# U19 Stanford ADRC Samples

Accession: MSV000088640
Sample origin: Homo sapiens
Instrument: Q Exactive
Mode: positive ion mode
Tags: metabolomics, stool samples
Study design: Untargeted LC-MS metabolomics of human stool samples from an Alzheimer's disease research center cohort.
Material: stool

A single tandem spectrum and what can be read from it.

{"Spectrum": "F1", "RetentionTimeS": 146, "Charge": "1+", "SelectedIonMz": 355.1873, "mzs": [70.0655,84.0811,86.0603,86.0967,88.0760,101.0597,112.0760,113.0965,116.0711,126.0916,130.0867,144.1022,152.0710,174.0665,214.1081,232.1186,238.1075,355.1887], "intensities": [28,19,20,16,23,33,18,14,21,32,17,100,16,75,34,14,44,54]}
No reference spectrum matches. Formula: undetermined. By mass alone: 152.0710 C8H10NO2+, 144.1022 C7H14NO2+, 130.0867 C6H12NO2+, 126.0916 C7H12NO+, 116.0711 C5H10NO2+, 113.0965 C7H13O+, 112.0760 C6H10NO+, 101.0597 C5H9O2+, 88.0760 C4H10NO+, 86.0967 C5H12N+, 86.0603 C4H8NO+, 84.0811 C5H10N+, 70.0655 C4H8N+. Commonly read as 86.0967 (leucine or isoleucine immonium), 84.0811 (lysine or pipecolate immonium), 70.0655 (proline immonium), though other structures fit.
